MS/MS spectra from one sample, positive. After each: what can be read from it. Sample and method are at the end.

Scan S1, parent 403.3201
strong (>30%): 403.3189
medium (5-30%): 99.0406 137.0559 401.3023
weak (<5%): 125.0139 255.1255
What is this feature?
Best ion formula, uncertain: C26H43O3+. A better scan would help confirm this. RT 9.7 min.

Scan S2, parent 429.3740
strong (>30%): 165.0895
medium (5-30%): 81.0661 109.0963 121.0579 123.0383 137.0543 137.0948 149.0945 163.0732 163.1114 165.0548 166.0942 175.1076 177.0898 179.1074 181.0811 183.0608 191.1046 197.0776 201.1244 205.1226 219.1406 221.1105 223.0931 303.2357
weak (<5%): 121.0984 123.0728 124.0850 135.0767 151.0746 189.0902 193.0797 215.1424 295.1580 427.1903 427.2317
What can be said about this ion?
Fragments: 205.1226 C13H17O2+, 177.0898 C11H13O2+. The ion is C29H49O2+. RT 12.2 min.

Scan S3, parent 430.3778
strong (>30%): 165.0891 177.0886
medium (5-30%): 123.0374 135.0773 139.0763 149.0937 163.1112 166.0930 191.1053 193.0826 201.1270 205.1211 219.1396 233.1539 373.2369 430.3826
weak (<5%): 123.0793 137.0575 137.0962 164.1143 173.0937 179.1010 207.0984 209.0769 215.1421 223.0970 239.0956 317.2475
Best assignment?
The ion is C29H49O2+. What was isolated is the M+1 isotope of that ion. RT 12.2 min.

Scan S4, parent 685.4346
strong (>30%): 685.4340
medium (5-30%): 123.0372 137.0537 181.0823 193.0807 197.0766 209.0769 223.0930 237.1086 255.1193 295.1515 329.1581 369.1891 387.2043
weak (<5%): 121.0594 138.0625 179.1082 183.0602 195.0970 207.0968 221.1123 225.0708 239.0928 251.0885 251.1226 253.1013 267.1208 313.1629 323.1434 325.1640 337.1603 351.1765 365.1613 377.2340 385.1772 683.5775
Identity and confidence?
Best ion formula, uncertain: C42H63NaO4P+. Another ion of the same compound would help confirm this. RT 13.7 min.

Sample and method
Sample origin: Homo sapiens
Acquired on: maXis
Preparation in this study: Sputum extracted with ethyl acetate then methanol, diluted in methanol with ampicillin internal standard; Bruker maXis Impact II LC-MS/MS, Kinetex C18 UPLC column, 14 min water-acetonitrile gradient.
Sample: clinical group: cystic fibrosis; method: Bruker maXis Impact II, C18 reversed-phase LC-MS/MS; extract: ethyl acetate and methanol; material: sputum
Dataset: Longitudinal CF Sputum Samples
Tags: Cystic Fibrosis
